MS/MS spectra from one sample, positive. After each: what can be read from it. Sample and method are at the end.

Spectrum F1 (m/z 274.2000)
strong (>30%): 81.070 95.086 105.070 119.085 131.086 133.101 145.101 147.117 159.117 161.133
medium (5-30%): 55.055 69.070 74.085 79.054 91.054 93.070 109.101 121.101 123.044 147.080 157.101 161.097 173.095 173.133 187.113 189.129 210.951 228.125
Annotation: Ion formula probably C14H28NO4+. Observed at 244 s.
Fragment ions: 173.133 C13H17+; 161.133 C12H17+; 161.097 C11H13O+; 159.117 C12H15+; 157.101 C12H13+; 147.117 C11H15+; 147.080 C10H11O+; 145.101 C11H13+; 133.101 C10H13+; 131.086 C10H11+; 123.044 C7H7O2+; 121.101 C9H13+; 119.085 C9H11+; 109.101 C8H13+; 105.070 C8H9+; 95.086 C7H11+; 93.070 C7H9+; 91.054 C7H7+; 81.070 C6H9+; 79.054 C6H7+; 69.070 C5H9+; 55.055 C4H7+

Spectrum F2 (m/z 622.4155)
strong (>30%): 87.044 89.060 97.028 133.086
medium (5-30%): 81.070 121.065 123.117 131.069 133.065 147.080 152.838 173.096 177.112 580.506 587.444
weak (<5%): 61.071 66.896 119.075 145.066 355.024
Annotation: Candidate ion formulas, none certain: C31H60NO11+ (75% of fragment height). Assuming C31H60NO11+: fragments: 177.112 C8H17O4+, 173.096 C12H13O+, 147.080 C10H11O+, 145.066 C10H9O+, 133.086 C6H13O3+, 133.065 C9H9O+, 131.069 C6H11O3+, 123.117 C9H15+, 121.065 C8H9O+, 97.028 C5H5O2+, 89.060 C4H9O2+, 87.044 C4H7O2+, 81.070 C6H9+. Observed at 244 s.

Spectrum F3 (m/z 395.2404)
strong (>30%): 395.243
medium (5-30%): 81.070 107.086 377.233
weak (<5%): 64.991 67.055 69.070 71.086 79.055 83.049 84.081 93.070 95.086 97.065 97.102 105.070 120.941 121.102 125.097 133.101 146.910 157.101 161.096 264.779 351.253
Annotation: Fragments with one fitting formula: 157.101 C12H13+, 133.101 C10H13+, 125.097 C8H13O+, 107.086 C8H11+, 105.070 C8H9+, 97.102 C7H13+, 97.065 C6H9O+, 95.086 C7H11+, 93.070 C7H9+, 84.081 C5H10N+, 83.049 C5H7O+, 81.070 C6H9+, 79.055 C6H7+, 71.086 C5H11+, 69.070 C5H9+, 67.055 C5H7+. Commonly read as 84.081 (lysine or pipecolate immonium), though other structures fit. Observed at 245 s.

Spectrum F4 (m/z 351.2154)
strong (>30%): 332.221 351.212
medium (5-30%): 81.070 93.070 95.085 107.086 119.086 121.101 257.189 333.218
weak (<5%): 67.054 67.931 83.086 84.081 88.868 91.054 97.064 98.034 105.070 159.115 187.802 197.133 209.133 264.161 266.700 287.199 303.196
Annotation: Neutral losses: CH2O2 + H2O to 287.199. Fragments with one fitting formula: 121.101 C9H13+, 119.086 C9H11+, 107.086 C8H11+, 105.070 C8H9+, 97.064 C6H9O+, 95.085 C7H11+, 93.070 C7H9+, 91.054 C7H7+, 84.081 C5H10N+, 83.086 C6H11+, 81.070 C6H9+, 67.054 C5H7+. Observed at 245 s.

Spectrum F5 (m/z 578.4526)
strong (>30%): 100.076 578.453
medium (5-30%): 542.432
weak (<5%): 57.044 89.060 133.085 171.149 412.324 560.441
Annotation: Likely N-acetyl-spermidine-CA, CC(=O)NCCCCNCCCNC(=O)CCC(C)C1CCC2C3C(O)CC4CC(O)CCC4(C)C3CC(O)C12C or a close isomer (C33H59N3O5, [M+H]+). Observed at 247 s.
Fragment ions: 578.453 C33H60N3O5+ (precursor); 560.441 C33H58N3O4+; 542.432 C33H56N3O3+; 171.149 C9H19N2O+; 100.076 C5H10NO+
Structure candidates for C33H59N3O5 [M+H]+, most likely first: CC(=O)NCCCCNCCCNC(=O)CCC(C)C1CCC2C3C(O)C(O)C4CC(O)CCC4(C)C3CCC12C (0.25); N-acetyl-spermidine-CA, CC(=O)NCCCCNCCCNC(=O)CCC(C)C1CCC2C3C(O)CC4CC(O)CCC4(C)C3CC(O)C12C (0.17); CC(=O)NCCCNCCCCNC(=O)CCC(C)C1CCC2C3C(O)CC4CC(O)CCC4(C)C3CC(O)C12C (in silico) (0.10); none of these (0.48)

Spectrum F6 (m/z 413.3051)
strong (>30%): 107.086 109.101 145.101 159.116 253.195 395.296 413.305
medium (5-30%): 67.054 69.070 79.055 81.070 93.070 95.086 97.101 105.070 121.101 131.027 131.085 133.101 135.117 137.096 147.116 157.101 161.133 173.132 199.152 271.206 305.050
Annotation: Composition C27H41O3+; not identified further. Likely class: Steroids and steroid derivatives. Observed at 248 s.
Fragment ions: 413.305 C27H41O3+ (precursor); 271.206 C19H27O+; 253.195 C19H25+; 173.132 C13H17+; 161.133 C12H17+; 159.116 C12H15+; 157.101 C12H13+; 147.116 C11H15+; 145.101 C11H13+; 137.096 C9H13O+; 135.117 C10H15+; 133.101 C10H13+; 131.085 C10H11+; 121.101 C9H13+; 109.101 C8H13+; 107.086 C8H11+; 105.070 C8H9+; 97.101 C7H13+; 95.086 C7H11+; 93.070 C7H9+; 81.070 C6H9+; 79.055 C6H7+; 69.070 C5H9+; 67.054 C5H7+

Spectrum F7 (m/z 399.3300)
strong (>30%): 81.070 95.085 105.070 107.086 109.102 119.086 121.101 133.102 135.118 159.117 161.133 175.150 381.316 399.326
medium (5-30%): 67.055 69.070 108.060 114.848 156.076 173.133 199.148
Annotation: Fragments with one fitting formula: 173.133 C13H17+, 159.117 C12H15+, 156.076 C6H10N3O2+, 133.102 C10H13+, 121.101 C9H13+, 119.086 C9H11+, 109.102 C8H13+, 107.086 C8H11+, 105.070 C8H9+, 95.085 C7H11+, 81.070 C6H9+, 69.070 C5H9+, 67.055 C5H7+. Observed at 248 s.

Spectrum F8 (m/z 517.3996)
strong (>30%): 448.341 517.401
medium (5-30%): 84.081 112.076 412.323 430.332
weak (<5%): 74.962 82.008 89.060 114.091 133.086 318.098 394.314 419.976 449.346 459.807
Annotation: Ion formula probably C31H53N2O4+. May be an in-source fragment. Observed at 250 s.
Fragment ions: 517.401 C31H53N2O4+ (precursor); 448.341 C27H46NO4+; 430.332 C27H44NO3+; 114.091 C6H12NO+; 112.076 C6H10NO+; 84.081 C5H10N+

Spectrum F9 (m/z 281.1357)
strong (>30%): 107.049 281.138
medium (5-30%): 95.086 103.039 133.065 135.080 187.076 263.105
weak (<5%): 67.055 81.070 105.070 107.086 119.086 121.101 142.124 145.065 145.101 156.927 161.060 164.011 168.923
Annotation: Fragments with one fitting formula: 145.101 C11H13+, 121.101 C9H13+, 119.086 C9H11+, 107.086 C8H11+, 105.070 C8H9+, 103.039 C4H7O3+, 95.086 C7H11+, 81.070 C6H9+, 67.055 C5H7+. Observed at 251 s.

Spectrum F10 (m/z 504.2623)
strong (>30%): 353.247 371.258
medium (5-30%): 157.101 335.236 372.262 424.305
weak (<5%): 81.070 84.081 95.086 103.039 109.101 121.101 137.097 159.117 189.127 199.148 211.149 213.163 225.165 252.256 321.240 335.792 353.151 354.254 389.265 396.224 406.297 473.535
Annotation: C24H42NO8S+; most likely C24H38O8S as [M+NH4]+. No structure assigned. Much of the strong signal is not assigned to this ion. Observed at 251 s.

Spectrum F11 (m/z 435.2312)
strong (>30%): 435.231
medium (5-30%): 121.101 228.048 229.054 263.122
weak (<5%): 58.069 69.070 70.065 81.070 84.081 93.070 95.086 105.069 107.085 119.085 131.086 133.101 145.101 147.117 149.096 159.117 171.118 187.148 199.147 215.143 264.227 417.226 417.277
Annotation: Fragments with one fitting formula: 159.117 C12H15+, 149.096 C10H13O+, 147.117 C11H15+, 145.101 C11H13+, 133.101 C10H13+, 131.086 C10H11+, 121.101 C9H13+, 119.085 C9H11+, 107.085 C8H11+, 105.069 C8H9+, 95.086 C7H11+, 93.070 C7H9+, 84.081 C5H10N+, 81.070 C6H9+, 70.065 C4H8N+, 69.070 C5H9+. Commonly read as 84.081 (lysine or pipecolate immonium), 70.065 (proline immonium), though other structures fit. Observed at 251 s.

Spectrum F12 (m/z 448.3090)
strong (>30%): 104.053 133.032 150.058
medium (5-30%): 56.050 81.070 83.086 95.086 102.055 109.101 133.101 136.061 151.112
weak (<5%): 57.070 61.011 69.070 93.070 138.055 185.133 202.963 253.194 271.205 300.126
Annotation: Candidate ion formulas, none certain: C23H46NO5S+ (87% of fragment height). If right, neutral C23H45NO5S, [M+H]+. Assuming C23H46NO5S+: assigned ions: 185.133 C14H17+, 151.112 C10H15O+, 150.058 C5H12NO2S+, 138.055 C7H8NO2+, 133.101 C10H13+, 133.032 C5H9O2S+, 109.101 C8H13+, 104.053 C4H10NS+, 102.055 C4H8NO2+, 95.086 C7H11+, 83.086 C6H11+, 81.070 C6H9+, 57.070 C4H9+, 56.050 C3H6N+. Observed at 252 s.

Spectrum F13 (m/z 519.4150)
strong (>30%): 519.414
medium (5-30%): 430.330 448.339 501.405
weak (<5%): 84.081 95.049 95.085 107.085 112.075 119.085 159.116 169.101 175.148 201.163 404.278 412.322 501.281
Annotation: Ion formula probably C31H55N2O4+. Observed at 253 s.
Fragment ions: 519.414 C31H55N2O4+ (precursor); 501.405 C31H53N2O3+; 430.330 C27H44NO3+; 201.163 C15H21+; 175.148 C13H19+; 169.101 C13H13+; 159.116 C12H15+; 119.085 C9H11+; 112.075 C6H10NO+; 107.085 C8H11+; 95.085 C7H11+; 95.049 C6H7O+; 84.081 C5H10N+
Structure candidates for C31H54N2O4 [M+H]+, most likely first: CCC(C)C(=O)NC1CCC23CC24C(O)CC2(C)C(C(C)N(C)C)C(O)CC2(C)C4CCC3C1(C)CO (0.21); CC1C=C2C(=O)CC3(C)C(C(C)N(C)C)C(O)CC3(C)C2CCCC(C)(CO)C(NC(=O)C(C)C)CC1 (0.04); CCC1C(O)C2C3CCC(C(C)CCCNC(=O)N4CCC(O)C4)C3(C)CCC2C2(C)CCC(O)CC12 (0.04); none of these (0.71)

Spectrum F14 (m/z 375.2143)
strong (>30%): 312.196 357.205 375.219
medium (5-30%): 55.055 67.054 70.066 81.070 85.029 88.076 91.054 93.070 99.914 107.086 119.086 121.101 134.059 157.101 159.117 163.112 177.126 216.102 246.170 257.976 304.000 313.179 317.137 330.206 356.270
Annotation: Neutral losses: H2O to 357.205. Fragments with one fitting formula: 163.112 C11H15O+, 159.117 C12H15+, 157.101 C12H13+, 121.101 C9H13+, 119.086 C9H11+, 107.086 C8H11+, 93.070 C7H9+, 91.054 C7H7+, 88.076 C4H10NO+, 85.029 C4H5O2+, 81.070 C6H9+, 70.066 C4H8N+, 67.054 C5H7+, 55.055 C4H7+. Commonly read as 91.054 (benzyl or tropylium), 70.066 (proline immonium), though other structures fit. Observed at 254 s.

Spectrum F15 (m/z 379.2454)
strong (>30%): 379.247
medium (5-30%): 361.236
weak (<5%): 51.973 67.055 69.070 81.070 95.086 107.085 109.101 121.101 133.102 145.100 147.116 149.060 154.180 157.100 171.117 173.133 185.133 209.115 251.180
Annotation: C20H36NaO5+; most likely C20H36O5 as [M+Na]+. No structure assigned. Observed at 255 s.
Fragment ions: 379.247 C20H36NaO5+ (precursor); 361.236 C20H34NaO4+; 251.180 C19H23+; 209.115 C10H18NaO3+; 185.133 C14H17+; 173.133 C13H17+; 171.117 C13H15+; 149.060 C9H9O2+; 147.116 C11H15+; 145.100 C11H13+; 133.102 C10H13+; 121.101 C9H13+; 109.101 C8H13+; 107.085 C8H11+; 95.086 C7H11+; 81.070 C6H9+; 69.070 C5H9+; 67.055 C5H7+
Structure candidates for C20H36O5 [M+Na]+, most likely first: Lagochilin, CC1CCC2C(C)(CO)C(O)CCC2(C)C12CCC(CO)(CCO)O2 (0.11); none of these (0.89)

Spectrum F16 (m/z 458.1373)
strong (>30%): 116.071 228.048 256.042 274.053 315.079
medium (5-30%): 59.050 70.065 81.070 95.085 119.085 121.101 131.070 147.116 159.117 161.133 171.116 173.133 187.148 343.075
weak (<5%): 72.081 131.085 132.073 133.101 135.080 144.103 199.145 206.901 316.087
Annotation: Candidate ion formulas, none certain: C22H24N3O6S+ (94% of fragment height). If right, neutral C22H23N3O6S, [M+H]+. Assuming C22H24N3O6S+: assigned ions: 343.075 C17H15N2O4S+, 315.079 C16H15N2O3S+, 274.053 C14H12NO3S+, 256.042 C14H10NO2S+, 228.048 C13H10NOS+, 187.148 C14H19+, 173.133 C13H17+, 171.116 C13H15+, 161.133 C12H17+, 159.117 C12H15+, 147.116 C11H15+, 144.103 C7H14NO2+, 135.080 C9H11O+, 133.101 C10H13+, 131.085 C10H11+, 131.070 C6H11O3+, 121.101 C9H13+, 119.085 C9H11+, 116.071 C5H10NO2+, 95.085 C7H11+, 81.070 C6H9+, 72.081 C4H10N+, 70.065 C4H8N+, 59.050 C3H7O+. Observed at 255 s.

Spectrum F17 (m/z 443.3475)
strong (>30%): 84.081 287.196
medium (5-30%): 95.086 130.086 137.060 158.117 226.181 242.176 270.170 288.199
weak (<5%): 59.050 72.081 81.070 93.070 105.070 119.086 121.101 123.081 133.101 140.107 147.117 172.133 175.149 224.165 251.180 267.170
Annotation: C24H47N2O5+; most likely C24H46N2O5 as [M+H]+. No structure assigned. A better scan would help confirm this. Observed at 255 s.
Fragment ions: 287.196 C14H27N2O4+; 270.170 C14H24NO4+; 242.176 C13H24NO3+; 226.181 C13H24NO2+; 158.117 C8H16NO2+; 137.060 C8H9O2+; 130.086 C6H12NO2+; 95.086 C7H11+; 84.081 C5H10N+

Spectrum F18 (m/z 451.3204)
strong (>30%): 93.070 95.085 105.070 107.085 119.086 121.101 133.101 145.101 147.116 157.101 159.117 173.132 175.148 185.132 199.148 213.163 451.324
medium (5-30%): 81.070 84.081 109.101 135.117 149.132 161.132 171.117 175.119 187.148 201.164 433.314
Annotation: Fragments with one fitting formula: 173.132 C13H17+, 171.117 C13H15+, 161.132 C12H17+, 159.117 C12H15+, 157.101 C12H13+, 149.132 C11H17+, 147.116 C11H15+, 145.101 C11H13+, 135.117 C10H15+, 133.101 C10H13+, 121.101 C9H13+, 119.086 C9H11+, 109.101 C8H13+, 107.085 C8H11+, 105.070 C8H9+, 95.085 C7H11+, 93.070 C7H9+, 84.081 C5H10N+, 81.070 C6H9+. Commonly read as 84.081 (lysine or pipecolate immonium), though other structures fit. Observed at 256 s.

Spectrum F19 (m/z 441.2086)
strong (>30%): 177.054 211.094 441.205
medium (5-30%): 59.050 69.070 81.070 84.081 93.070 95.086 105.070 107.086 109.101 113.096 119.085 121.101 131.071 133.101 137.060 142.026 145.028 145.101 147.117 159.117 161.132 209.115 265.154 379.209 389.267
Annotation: Fragments with one fitting formula: 161.132 C12H17+, 159.117 C12H15+, 147.117 C11H15+, 145.101 C11H13+, 137.060 C8H9O2+, 133.101 C10H13+, 131.071 C6H11O3+, 121.101 C9H13+, 119.085 C9H11+, 113.096 C7H13O+, 109.101 C8H13+, 107.086 C8H11+, 105.070 C8H9+, 95.086 C7H11+, 93.070 C7H9+, 84.081 C5H10N+, 81.070 C6H9+, 69.070 C5H9+, 59.050 C3H7O+. Commonly read as 84.081 (lysine or pipecolate immonium), though other structures fit. Observed at 257 s.

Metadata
Organism: Mus musculus
Acquired on: Q Exactive
Preparation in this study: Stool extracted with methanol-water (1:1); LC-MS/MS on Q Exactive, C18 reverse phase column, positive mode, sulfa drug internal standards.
Run details: time: surgery; treatment: MV; method: C18 reverse phase, positive mode, Q Exactive; material: stool; sleep: ad libitum; strain: C57BL/6N; extract: methanol-water (1:1); latitude and longitude as deposited: 42.06 N, 87.67 W
Study: ONR Primary - Stool
Tags: sleep, GNPS, ONR, Stool, Metabolomics
MassIVE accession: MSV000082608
